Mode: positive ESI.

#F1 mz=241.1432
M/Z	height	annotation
97.065	0.36	C6H9O+
121.065	0.32	C8H9O+
123.081	0.33	C8H11O+
135.080	0.32	C9H11O+
139.075	0.35	C8H11O2+
163.075	0.53	C10H11O2+
165.091	0.33	C10H13O2+
167.070	0.39	C9H11O3+
181.086	0.98	C10H13O3+
181.122	0.40	C11H17O2+
183.102	1.00	C10H15O3+
195.102	0.59	C11H15O3+
205.122	0.56	C13H17O2+
209.081	0.55
216.252	0.68
223.096	0.46
223.133	0.67	C13H19O3+
241.143	0.79	precursor
C13H21O4+; most likely C13H20O4 as [M+H]+. No structure assigned. Estimated probability 0.87. RT = 4.7 min

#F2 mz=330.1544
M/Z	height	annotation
74.097	0.15	C4H12N+
217.787	0.17
217.799	1.00
235.096	0.32	C13H15O4+
252.123	0.23	C13H18NO4+
253.107	0.21
263.091	0.18	C14H15O5+
267.122	0.24	C14H19O5+
270.134	0.15	C13H20NO5+
277.106	0.22
281.102	0.28	C14H17O6+
295.118	0.71	C15H19O6+
295.154	0.17
298.130	0.37	C14H20NO6+
312.143	0.22
313.128	0.65	C15H21O7+
313.164	0.25
330.152	0.21	precursor
Composition C15H24NO7+; not identified further. Estimated probability 0.94. RT = 4.7 min.
Chance of each structure for C15H20O7 [M+NH4]+: 0.15 Neomajucin, CC1CCC2(O)C13CC(OC(=O)C3O)C1(O)C(=O)OCC12C; 0.85 none of these

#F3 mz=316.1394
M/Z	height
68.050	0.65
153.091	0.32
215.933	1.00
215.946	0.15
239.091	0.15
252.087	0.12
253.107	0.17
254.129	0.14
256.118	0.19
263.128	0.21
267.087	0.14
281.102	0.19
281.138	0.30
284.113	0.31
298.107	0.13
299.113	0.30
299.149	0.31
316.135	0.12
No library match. Formula: undetermined. Neutral losses: NH3 to 299.113, C2H4O2 to 256.118. RT = 4.7 min

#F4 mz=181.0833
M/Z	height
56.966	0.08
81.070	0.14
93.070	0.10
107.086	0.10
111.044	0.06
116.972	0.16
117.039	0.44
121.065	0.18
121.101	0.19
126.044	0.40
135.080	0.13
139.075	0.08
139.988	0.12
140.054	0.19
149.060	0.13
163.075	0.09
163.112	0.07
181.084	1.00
Tentative composition C8H14NaO3+. This spectrum alone may not be enough to confirm it. RT = 4.7 min

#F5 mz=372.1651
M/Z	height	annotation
215.892	1.00
277.107	0.18	C15H17O5+
291.123	0.19	C16H19O5+
294.096	0.23
305.101	0.12
309.096	0.13
309.134	0.22	C16H21O6+
319.118	0.19	C17H19O6+
326.124	0.16	C15H20NO7+
337.128	0.45	C17H21O7+
337.165	0.15
340.103	0.12
340.140	0.14	C16H22NO7+
354.121	0.14
354.156	0.14	C17H24NO7+
355.102	0.14
355.139	0.43	C17H23O8+
372.165	0.27	precursor
Composition C17H26NO8+; not identified further. Estimated probability 0.94. RT = 4.8 min

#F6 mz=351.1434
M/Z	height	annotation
150.077	0.19
199.112	0.18	C14H15O+
213.091	0.19	C14H13O2+
227.106	0.29	C15H15O2+
231.102	0.24	C14H15O3+
241.122	0.20	C16H17O2+
245.080	0.21	C14H13O4+
245.117	0.32	C15H17O3+
259.096	0.22
259.133	0.27	C16H19O3+
273.111	0.30
287.127	0.34
291.122	0.21
305.137	0.39
315.122	0.27
333.131	0.59
333.170	0.22
351.144	1.00	precursor
C18H23O7+; most likely C18H22O7 as [M+H]+. No structure assigned. Estimated probability 0.95. RT = 4.8 min

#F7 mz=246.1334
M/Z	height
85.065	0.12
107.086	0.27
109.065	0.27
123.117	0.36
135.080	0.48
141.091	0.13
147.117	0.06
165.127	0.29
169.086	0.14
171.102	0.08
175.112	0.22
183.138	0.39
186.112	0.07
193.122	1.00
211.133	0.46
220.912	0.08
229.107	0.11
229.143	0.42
Composition C11H20NO5+; not identified further. Another ion of the same compound would help confirm this. RT = 4.9 min

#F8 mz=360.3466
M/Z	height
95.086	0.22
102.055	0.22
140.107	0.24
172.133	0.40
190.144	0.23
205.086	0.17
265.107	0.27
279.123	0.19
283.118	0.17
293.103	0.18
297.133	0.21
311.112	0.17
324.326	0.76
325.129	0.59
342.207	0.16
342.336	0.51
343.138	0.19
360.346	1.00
Tentative composition C21H46NO3+. RT = 5.0 min

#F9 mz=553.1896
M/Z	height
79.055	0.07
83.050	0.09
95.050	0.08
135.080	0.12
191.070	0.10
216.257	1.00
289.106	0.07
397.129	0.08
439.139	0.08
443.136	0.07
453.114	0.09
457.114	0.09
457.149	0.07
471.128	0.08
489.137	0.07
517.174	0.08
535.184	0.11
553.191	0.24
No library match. Formula: undetermined. Small ions: 135.080 C9H11O+, 95.050 C6H7O+, 83.050 C5H7O+, 79.055 C6H7+. RT = 5.0 min

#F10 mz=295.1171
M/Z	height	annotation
175.076	0.19	C11H11O2+
189.091	0.27	C12H13O2+
203.070	0.18	C12H11O3+
203.107	0.23	C13H15O2+
207.102	0.16	C12H15O3+
217.086	0.31	C13H13O3+
217.122	0.19	C14H17O2+
217.839	0.29
221.118	0.17	C13H17O3+
231.102	0.25	C14H15O3+
235.096	0.40	C13H15O4+
235.133	0.17
249.112	0.36	C14H17O4+
259.132	0.18
263.091	0.22
277.107	0.34
277.143	0.29
295.116	1.00	precursor
C15H19O6+; most likely C15H18O6 as [M+H]+. No structure assigned. Estimated probability 0.84. RT = 5.1 min.
Chance of each structure for C15H18O6 [M+H]+: 0.07 Merrilactone A, CC12OC3C4(C)C(=O)OCC4(C)C4(CC1O)OC(=O)CC324; 0.03 COC1=C2C3OC(=O)C(C)C3C(O)C(O)C2(C)C=CC1=O; 0.90 none of these

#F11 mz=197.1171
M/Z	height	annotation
93.070	0.11	C7H9+
95.086	0.09	C7H11+
107.086	0.18	C8H11+
109.065	0.10	C7H9O+
109.101	0.14	C8H13+
119.086	0.12	C9H11+
123.081	0.13	C8H11O+
133.101	0.16	C10H13+
135.117	0.21	C10H15+
137.060	0.20	C8H9O2+
137.096	0.28	C9H13O+
151.075	0.11	C9H11O2+
151.112	0.14	C10H15O+
155.107	0.26	C9H15O2+
161.096	0.17	C11H13O+
165.091	0.10	C10H13O2+
179.107	0.65	C11H15O2+
197.117	1.00	precursor
Likely Loliolide, CC1(C)CC(O)CC2(C)OC(=O)C=C12 (C11H16O3, [M+H]+). Class: Benzofurans. Estimated probability 0.83. RT = 5.1 min.
Chance of each structure for C11H16O3 [M+H]+: 0.83 Loliolide, CC1(C)CC(O)CC2(C)OC(=O)C=C12; 0.17 none of these

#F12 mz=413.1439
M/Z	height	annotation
216.102	1.00
231.102	0.28	C14H15O3+
243.102	0.31	C15H15O3+
247.096	0.27	C14H15O4+
275.091	0.27	C15H15O5+
285.112	0.27	C17H17O4+
289.107	0.50
303.086	0.27
303.123	0.38	C17H19O5+
317.102	0.48	C17H17O6+
331.116	0.27
335.111	0.64
349.127	0.51
363.106	0.41
363.145	0.26
377.123	0.43	C19H21O8+
377.159	0.36
395.134	0.43	C19H23O9+
C19H25O10+; most likely C19H24O10 as [M+H]+. No structure assigned. Estimated probability 0.88. RT = 5.1 min

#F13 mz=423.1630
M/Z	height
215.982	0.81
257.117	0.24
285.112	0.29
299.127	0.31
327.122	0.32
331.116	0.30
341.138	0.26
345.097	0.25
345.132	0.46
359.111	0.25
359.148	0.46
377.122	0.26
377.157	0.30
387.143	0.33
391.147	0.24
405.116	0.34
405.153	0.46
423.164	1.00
C21H27O9+; most likely C21H26O9 as [M+H]+. No structure assigned. RT = 5.1 min

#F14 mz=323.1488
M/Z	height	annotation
189.091	0.33	C12H13O2+
203.107	0.34	C13H15O2+
217.086	0.48	C13H13O3+
217.122	0.36	C14H17O2+
217.982	0.29
231.102	0.37	C14H15O3+
245.081	0.35	C14H13O4+
245.117	0.40	C15H17O3+
259.133	0.44	C16H19O3+
263.091	0.37
263.126	0.26
277.106	0.36
277.143	0.52	C16H21O4+
287.127	0.30
291.085	0.26
291.137	0.26
305.137	0.57
323.148	1.00	precursor
C17H23O6+; most likely C17H22O6 as [M+H]+. No structure assigned. Estimated probability 0.84. RT = 5.2 min

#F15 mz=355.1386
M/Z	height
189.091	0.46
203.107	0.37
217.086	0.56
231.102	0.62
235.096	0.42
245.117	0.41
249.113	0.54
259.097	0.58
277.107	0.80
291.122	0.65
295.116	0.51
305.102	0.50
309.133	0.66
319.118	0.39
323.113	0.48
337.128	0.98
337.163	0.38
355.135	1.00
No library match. Formula: undetermined. Neutral losses: CH4O to 323.113, 2 H2O to 319.118, CH2O2 to 309.133. RT = 5.2 min

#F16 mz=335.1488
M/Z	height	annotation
173.096	0.18	C12H13O+
201.091	0.25	C13H13O2+
215.107	0.33	C14H15O2+
229.086	0.25	C14H13O3+
229.122	0.31	C15H17O2+
243.101	0.25	C15H15O3+
243.138	0.24	C16H19O2+
257.080	0.21
257.116	0.29
261.111	0.19
271.132	0.33
275.091	0.26
275.127	0.32
289.106	0.28
289.143	0.45
317.100	0.22
317.137	0.50
335.149	1.00	precursor
C18H23O6+; most likely C18H22O6 as [M+H]+. No structure assigned. Estimated probability 0.78. RT = 5.2 min

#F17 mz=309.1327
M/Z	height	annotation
59.050	0.69	C3H7O+
117.091	0.26	C6H13O2+
175.112	0.17	C12H15O+
189.091	0.23	C12H13O2+
203.070	0.18	C12H11O3+
203.107	0.28	C13H15O2+
217.086	0.21	C13H13O3+
217.123	0.22	C14H17O2+
231.102	0.32	C14H15O3+
235.097	0.17	C13H15O4+
245.117	0.30	C15H17O3+
249.112	0.27	C14H17O4+
263.127	0.33	C15H19O4+
273.112	0.21	C16H17O4+
277.083	0.20
291.122	0.40
291.158	0.18
309.133	1.00	precursor
C16H21O6+; most likely C16H20O6 as [M+H]+. No structure assigned. Estimated probability 0.79. RT = 5.3 min

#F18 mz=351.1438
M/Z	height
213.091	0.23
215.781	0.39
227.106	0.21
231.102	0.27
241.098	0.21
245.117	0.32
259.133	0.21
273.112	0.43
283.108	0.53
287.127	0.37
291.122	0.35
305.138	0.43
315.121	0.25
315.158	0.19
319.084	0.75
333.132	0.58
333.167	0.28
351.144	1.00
Composition C18H23O7+; not identified further. A better scan would help confirm this. RT = 5.3 min

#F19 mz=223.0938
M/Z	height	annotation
107.086	0.14	C8H11+
121.101	0.12	C9H13+
123.081	0.13	C8H11O+
135.081	0.23	C9H11O+
149.060	0.12	C9H9O2+
149.096	0.19	C10H13O+
159.117	0.12
163.075	0.39	C10H11O2+
163.112	0.29
165.091	0.18	C10H13O2+
177.091	0.24
177.127	0.16
181.122	0.11
191.070	0.15
191.107	0.10
205.086	0.17
205.122	0.33
223.095	1.00	precursor
C10H16NaO4+; most likely C10H16O4 as [M+Na]+. No structure assigned. Estimated probability 0.86. RT = 5.3 min.
Chance of each structure for C10H16O4 [M+Na]+: 0.10 Camphoric acid, CC1(C(=O)O)CCC(C(=O)O)C1(C)C; 0.90 none of these

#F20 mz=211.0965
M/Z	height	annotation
95.050	0.02
105.034	0.46	C7H5O+
109.065	0.03
123.081	0.02
137.060	0.02
137.096	0.03
149.060	1.00	C9H9O2+
151.075	0.07	C9H11O2+
151.112	0.02
154.050	0.04
155.053	0.09
165.091	0.05	C10H13O2+
179.070	0.03
193.086	0.03
193.122	0.04
197.064	0.07
211.096	0.07	precursor
Tentatively 2-(2-Hydroxyethoxy)ethyl benzoate, O=C(OCCOCCO)c1ccccc1 (C11H14O4, [M+H]+). Class: Benzene and substituted derivatives. Estimated probability 0.54. RT = 5.4 min.
Chance of each structure for C11H14O4 [M+H]+: 0.54 2-(2-Hydroxyethoxy)ethyl benzoate, O=C(OCCOCCO)c1ccccc1; 0.46 none of these

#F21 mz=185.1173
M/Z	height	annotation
69.071	0.08	C5H9+
71.050	0.94	C4H7O+
79.055	0.46	C6H7+
81.071	0.08	C6H9+
93.070	0.18	C7H9+
97.065	0.40	C6H9O+
107.086	0.17	C8H11+
111.044	0.21	C6H7O2+
111.081	0.10	C7H11O+
117.980	0.07
121.101	0.59	C9H13+
125.060	0.62	C7H9O2+
125.096	0.12	C8H13O+
139.112	0.51	C9H15O+
149.096	0.24	C10H13O+
153.055	0.20
167.107	1.00	C10H15O2+
185.117	0.20	precursor
C10H17O3+; most likely C10H16O3 as [M+H]+. No structure assigned. Estimated probability 0.84. RT = 5.4 min

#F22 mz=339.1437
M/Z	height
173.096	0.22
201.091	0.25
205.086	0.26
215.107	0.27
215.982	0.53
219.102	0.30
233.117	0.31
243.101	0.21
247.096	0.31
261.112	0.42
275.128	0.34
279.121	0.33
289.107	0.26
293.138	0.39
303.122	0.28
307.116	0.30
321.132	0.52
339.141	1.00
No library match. Formula: undetermined. Neutral losses: 2 H2O to 303.122, CH2O2 + H2O to 275.128. RT = 5.5 min

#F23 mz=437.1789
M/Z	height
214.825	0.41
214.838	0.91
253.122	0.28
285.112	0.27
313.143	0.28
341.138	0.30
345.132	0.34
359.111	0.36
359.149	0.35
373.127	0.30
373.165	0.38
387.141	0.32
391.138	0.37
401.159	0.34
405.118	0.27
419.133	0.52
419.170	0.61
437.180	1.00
C22H29O9+; most likely C22H28O9 as [M+H]+. No structure assigned. RT = 5.5 min

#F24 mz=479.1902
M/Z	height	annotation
215.787	0.24
215.800	1.00
281.117	0.17	C18H17O3+
369.134	0.18	C21H21O6+
383.148	0.17
387.145	0.18	C21H23O7+
397.164	0.18	C23H25O6+
401.126	0.26
401.157	0.29
415.139	0.20	C22H23O8+
415.175	0.25	C23H27O7+
433.151	0.25	C22H25O9+
443.170	0.25	C24H27O8+
447.134	0.19
447.173	0.20
461.145	0.29
461.181	0.40	C24H29O9+
479.191	0.57	precursor
Tentative composition C24H31O10+. Estimated probability 0.82. RT = 5.5 min

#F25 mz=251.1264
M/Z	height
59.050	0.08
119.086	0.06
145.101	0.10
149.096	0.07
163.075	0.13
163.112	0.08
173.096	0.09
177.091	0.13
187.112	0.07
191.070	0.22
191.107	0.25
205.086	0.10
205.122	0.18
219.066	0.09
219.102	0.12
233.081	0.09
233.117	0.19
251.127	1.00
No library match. Formula: undetermined. Neutral losses: H2O to 233.117, CH4O to 219.102, CH2O2 to 205.122, C2H4O2 to 191.107. Small ions: 173.096 C12H13O+, 163.112 C11H15O+, 149.096 C10H13O+, 145.101 C11H13+, 119.086 C9H11+. RT = 5.6 min

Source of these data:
Species named by the depositors: Synechococcus and Environmental
MS platform: Q-Exactive HF
Preparation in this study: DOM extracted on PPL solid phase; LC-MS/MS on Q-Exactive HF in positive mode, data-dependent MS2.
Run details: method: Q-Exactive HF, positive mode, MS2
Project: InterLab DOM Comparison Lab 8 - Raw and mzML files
